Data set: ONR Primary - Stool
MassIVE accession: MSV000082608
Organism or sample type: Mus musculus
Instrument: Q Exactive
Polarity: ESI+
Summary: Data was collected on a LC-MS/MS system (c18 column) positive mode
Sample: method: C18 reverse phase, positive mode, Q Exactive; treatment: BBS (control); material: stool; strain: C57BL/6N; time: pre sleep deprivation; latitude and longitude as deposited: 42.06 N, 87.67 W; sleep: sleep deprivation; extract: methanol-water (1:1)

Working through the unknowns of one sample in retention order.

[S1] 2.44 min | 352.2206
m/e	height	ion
84.081	71	C5H10N+
86.096	260	C5H12N+
140.068	153	C5H11NNaO2+
253.152	460	C11H22N2NaO3+
307.020	69
344.148	72
352.221	1000	precursor
C16H31N3NaO4+; most likely C16H31N3O4 as [M+Na]+. No structure assigned. Confidence 0.77.
Structure candidates for C16H31N3O4 [M+Na]+, most likely first: Val-Ile-Val, CCC(C)C(NC(=O)C(N)C(C)C)C(=O)NC(C(=O)O)C(C)C: 13%; Ile-Val-Val, CCC(C)C(N)C(=O)NC(C(=O)NC(C(=O)O)C(C)C)C(C)C: 9%; Val-Leu-Val, CC(C)CC(NC(=O)C(N)C(C)C)C(=O)NC(C(=O)O)C(C)C: 4%; not listed: 74%

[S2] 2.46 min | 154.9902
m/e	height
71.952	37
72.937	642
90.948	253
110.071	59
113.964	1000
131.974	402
Likely inorganic or metal-containing ion. Confidence 0.80.

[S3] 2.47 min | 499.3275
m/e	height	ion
57.989	39
65.965	37
70.066	58	C4H8N+
72.081	49	C4H10N+
84.081	201	C5H10N+
107.049	38	C7H7O+
112.112	897	C7H14N+
129.138	499	C7H17N2+
181.231	39
200.101	36
205.134	74	C12H17N2O+
206.117	840	C12H16NO2+
277.190	159	C16H25N2O2+
351.281	45
499.327	1000	precursor
Tentatively O=C(CCc1ccccc1O)NCCCNCCCCNCCCNC(=O)CCc1ccccc1O or a related isomer (C28H42N4O4, [M+H]+). Likely class: Phenols. Confidence 0.51.
Structure candidates for C28H42N4O4 [M+H]+, most likely first: O=C(CCc1ccccc1O)NCCCNCCCCNCCCNC(=O)CCc1ccccc1O: 17%; NCCCNCCCCN(CCCNC(=O)CCc1ccc(O)cc1)C(=O)CCc1ccc(O)cc1 (in silico): 7%; O=C(CCc1ccc(O)cc1)NCCCNCCCCNCCCNC(=O)CCc1ccc(O)cc1: 4%; not listed: 72%

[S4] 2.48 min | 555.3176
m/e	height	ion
70.065	30
71.928	23
72.044	24
100.076	1000	C5H10NO+
155.117	149	C8H15N2O+
171.149	109	C9H19N2O+
212.889	28
305.272	26
421.213	30
537.305	205	C30H41N4O5+
555.317	364	precursor
Best ion formula, uncertain: C30H43N4O6+. This scan alone may not settle the call. Confidence 0.69.

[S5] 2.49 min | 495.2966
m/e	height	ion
70.066	65	C4H8N+
72.081	94	C4H10N+
84.081	116	C5H10N+
100.076	242	C5H10NO+
112.112	225	C7H14N+
129.138	68	C7H17N2+
155.118	140	C8H15N2O+
271.102	54
350.172	60	C20H22N4O2+•
398.381	53
466.269	228	C27H36N3O4+
495.296	1000	precursor
C28H39N4O4+; most likely C28H38N4O4 as [M+H]+. No structure assigned. Confidence 0.90.
Structure candidates for C28H38N4O4 [M+H]+, most likely first: O=C1CC2NCCCNCCCCN(CCCN1)C(=O)CCc1ccc(O)c(c1)Oc1ccc2cc1 (in silico): 13%; O=C1CC(c2ccc(O)cc2)NCCCNCCCCN(C(=O)C=Cc2ccc(O)cc2)CCCN1: 3%; not listed: 84%

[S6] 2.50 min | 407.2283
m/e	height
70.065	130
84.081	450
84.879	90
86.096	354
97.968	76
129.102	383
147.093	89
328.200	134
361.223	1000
Losses from the precursor: CH2O2 to 361.223. By mass alone: 86.096 C5H12N+, 84.081 C5H10N+, 70.065 C4H8N+. Possible markers: 86.096 (leucine or isoleucine immonium), 84.081 (lysine or pipecolate immonium). Tentative formulas, best first: C20H31N4O5+ (score 0.45, explains 81%).

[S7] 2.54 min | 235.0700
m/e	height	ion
131.085	21
133.040	43	C7H5N2O+
171.055	34
172.062	38
173.071	124	C10H9N2O+
191.082	103	C10H11N2O2+
217.061	1000	C11H9N2O3+
217.122	24
235.072	182	precursor
C11H11N2O4+; most likely C11H10N2O4 as [M+H]+. No structure assigned. Confidence 0.78.

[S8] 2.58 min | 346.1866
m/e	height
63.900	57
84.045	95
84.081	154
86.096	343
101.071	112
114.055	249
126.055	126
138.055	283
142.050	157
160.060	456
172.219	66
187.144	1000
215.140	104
By mass alone: 142.050 C6H8NO3+, 138.055 C7H8NO2+, 114.055 C5H8NO2+, 101.071 C4H9N2O+, 86.096 C5H12N+, 84.081 C5H10N+, 84.045 C4H6NO+. Possible markers: 86.096 (leucine or isoleucine immonium), 84.081 (lysine or pipecolate immonium).

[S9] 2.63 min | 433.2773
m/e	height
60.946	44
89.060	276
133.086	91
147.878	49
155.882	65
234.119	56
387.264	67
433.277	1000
By mass alone: 133.086 C6H13O3+, 89.060 C4H9O2+. Possible markers: 133.086 (polyethylene glycol unit), 89.060 (polyethylene glycol unit).

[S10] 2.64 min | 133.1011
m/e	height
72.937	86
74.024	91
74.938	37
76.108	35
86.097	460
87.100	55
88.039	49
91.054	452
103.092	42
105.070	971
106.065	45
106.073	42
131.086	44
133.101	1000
Losses from the precursor: C2H4 to 105.070, C3H6 to 91.054. By mass alone: 105.070 C8H9+, 91.054 C7H7+. Possible markers: 91.054 (benzyl or tropylium).

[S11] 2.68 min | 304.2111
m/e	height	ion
81.070	56	C6H9+
84.081	77	C5H10N+
86.096	39	C5H12N+
93.069	36	C7H9+
100.076	71	C5H10NO+
112.076	221	C6H10NO+
128.071	68	C6H10NO2+
130.086	151	C6H12NO2+
142.086	63	C7H12NO2+
151.112	135	C10H15O+
162.055	458
163.058	169
168.138	41	C10H18NO+
215.128	58	C11H19O4+
241.178	39
250.180	165	C15H24NO2+
286.199	284
304.211	1000	precursor
C15H30NO5+; most likely C15H29NO5 as [M+H]+. No structure assigned. Confidence 0.94.

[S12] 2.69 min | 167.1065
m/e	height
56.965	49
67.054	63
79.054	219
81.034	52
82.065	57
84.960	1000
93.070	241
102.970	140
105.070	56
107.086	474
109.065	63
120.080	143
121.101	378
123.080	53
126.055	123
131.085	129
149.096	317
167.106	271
Losses from the precursor: H2O to 149.096, 2 H2O to 131.085, CH2O2 to 121.101, C2H4O2 to 107.086. By mass alone: 121.101 C9H13+, 120.080 C8H10N+, 107.086 C8H11+, 105.070 C8H9+, 93.070 C7H9+, 81.034 C5H5O+, 79.054 C6H7+, 67.054 C5H7+.

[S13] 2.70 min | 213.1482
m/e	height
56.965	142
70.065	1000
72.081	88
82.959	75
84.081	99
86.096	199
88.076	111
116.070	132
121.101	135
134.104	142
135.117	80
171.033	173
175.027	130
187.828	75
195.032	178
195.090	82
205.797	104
By mass alone: 135.117 C10H15+, 121.101 C9H13+.

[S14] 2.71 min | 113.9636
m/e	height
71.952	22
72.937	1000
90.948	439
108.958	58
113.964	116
Probably not a sample metabolite as such: iron adduct ion, FeC2H4NO+. Confidence 0.97.

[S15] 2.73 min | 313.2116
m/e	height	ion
70.065	69	C4H8N+
75.074	41
84.081	84	C5H10N+
123.044	214	C7H7O2+
126.055	702	C6H8NO2+
128.070	78	C6H10NO2+
130.065	56	C9H8N+
146.061	170	C9H8NO+
163.960	43
173.060	74
184.059	204	C8H10NO4+
188.071	351
243.066	83
268.190	52	C15H26NO3+
294.171	56
295.096	116
313.211	1000	precursor
Best ion formula, uncertain: C16H29N2O4+. Confidence 0.50.

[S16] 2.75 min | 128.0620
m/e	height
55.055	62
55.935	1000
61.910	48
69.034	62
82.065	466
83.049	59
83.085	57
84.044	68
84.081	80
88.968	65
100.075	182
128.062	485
Likely inorganic or metal-containing ion. This scan alone may not settle the call. Confidence 0.77.

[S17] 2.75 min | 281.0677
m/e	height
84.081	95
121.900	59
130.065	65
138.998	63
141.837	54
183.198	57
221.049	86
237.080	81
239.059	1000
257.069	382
By mass alone: 130.065 C9H8N+, 84.081 C5H10N+.

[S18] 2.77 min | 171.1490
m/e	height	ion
72.045	698	C3H6NO+
72.081	47	C4H10N+
83.086	123	C6H11+
86.096	935	C5H12N+
89.071	939	C3H9N2O+
89.940	230
97.007	68
107.950	118
125.961	182
130.966	438
143.086	78
143.118	111	C7H15N2O+
148.018	56
148.977	793
171.149	1000	precursor
[M+H]+ of C9H18N2O; best candidate, uncertain: 3-Cyclohexyl-1,1-dimethylurea, CN(C)C(=O)NC1CCCCC1. Confidence 0.58.
Structure candidates for C9H18N2O [M+H]+, most likely first: 3-Cyclohexyl-1,1-dimethylurea, CN(C)C(=O)NC1CCCCC1: 58%; not listed: 42%

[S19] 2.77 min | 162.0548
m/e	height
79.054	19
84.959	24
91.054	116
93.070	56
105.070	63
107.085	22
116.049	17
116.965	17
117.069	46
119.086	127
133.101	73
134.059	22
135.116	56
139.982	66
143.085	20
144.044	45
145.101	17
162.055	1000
C9H8NO2+; most likely C9H7NO2 as [M+H]+. No structure assigned.

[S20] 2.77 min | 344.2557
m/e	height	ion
69.040	24
70.065	64	C4H8N+
72.081	322	C4H10N+
84.081	33
86.096	1000	C5H12N+
123.044	40	C7H7O2+
152.200	29
185.165	487	C10H21N2O+
186.923	29
199.181	111	C11H23N2O+
213.160	117	C11H21N2O2+
245.187	35
Tentatively Val-Leu-Ile, CCC(C)C(NC(=O)C(CC(C)C)NC(=O)C(N)C(C)C)C(=O)O or a related isomer (C17H33N3O4, [M+H]+). Likely class: Polypeptides. Confidence 0.52.
Structure candidates for C17H33N3O4 [M+H]+, most likely first: Val-Ile-Ile, CCC(C)C(NC(=O)C(NC(=O)C(N)C(C)C)C(C)CC)C(=O)O: 6%; Val-Ile-Leu, CCC(C)C(NC(=O)C(N)C(C)C)C(=O)NC(CC(C)C)C(=O)O: 4%; Val-Leu-Ile, CCC(C)C(NC(=O)C(CC(C)C)NC(=O)C(N)C(C)C)C(=O)O: 3%; not listed: 87%

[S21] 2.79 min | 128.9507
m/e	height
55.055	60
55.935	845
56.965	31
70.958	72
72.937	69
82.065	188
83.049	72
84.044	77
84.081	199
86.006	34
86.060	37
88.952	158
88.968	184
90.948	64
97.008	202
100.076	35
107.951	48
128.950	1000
Likely inorganic or metal-containing ion. Confidence 0.80.

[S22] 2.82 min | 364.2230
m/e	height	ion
53.049	29
72.081	1000	C4H10N+
84.080	34
95.090	30
120.081	50	C8H10N+
122.027	45
166.086	73	C9H12NO2+
171.149	746	C9H19N2O+
199.144	295	C10H19N2O2+
213.085	31
227.738	32
282.932	36
Likely Val-Val-Phe, CC(C)C(N)C(=O)NC(C(=O)NC(Cc1ccccc1)C(=O)O)C(C)C or a close isomer (C19H29N3O4, [M+H]+). Likely class: Polypeptides. Confidence 0.75.
Structure candidates for C19H29N3O4 [M+H]+, most likely first: Val-Val-Phe, CC(C)C(N)C(=O)NC(C(=O)NC(Cc1ccccc1)C(=O)O)C(C)C: 75%; not listed: 25%

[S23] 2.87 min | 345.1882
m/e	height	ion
69.878	9
72.081	74	C4H10N+
76.940	10
86.096	180	C5H12N+
176.213	12
185.164	125	C10H21N2O+
186.168	11
204.064	70
206.041	15
213.160	16	C11H21N2O2+
345.188	1000	precursor
Best ion formula, uncertain: C13H25N6O5+. The call may need more than this one scan. Confidence 0.54.

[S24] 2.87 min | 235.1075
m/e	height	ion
147.091	168	C9H11N2+
161.107	25
189.102	155	C11H13N2O+
191.081	672	C10H11N2O2+
192.085	43
217.097	873	C12H13N2O2+
235.107	1000	precursor
[M+H]+ of C12H14N2O3; best candidate, uncertain: 4-(2-hydroxyethyl)-6,7-dimethyl-1H-quinoxaline-2,3-dione, Cc1cc2[nH]c(=O)c(=O)n(CCO)c2cc1C. Confidence 0.56.
Structure candidates for C12H14N2O3 [M+H]+, most likely first: 4-(2-hydroxyethyl)-6,7-dimethyl-1H-quinoxaline-2,3-dione, Cc1cc2[nH]c(=O)c(=O)n(CCO)c2cc1C: 56%; not listed: 44%

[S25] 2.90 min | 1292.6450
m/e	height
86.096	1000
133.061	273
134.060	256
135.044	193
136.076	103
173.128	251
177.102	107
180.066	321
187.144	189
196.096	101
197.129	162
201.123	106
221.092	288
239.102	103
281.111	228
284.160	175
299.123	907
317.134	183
By mass alone: 136.076 C8H10NO+, 86.096 C5H12N+. Possible markers: 86.096 (leucine or isoleucine immonium).
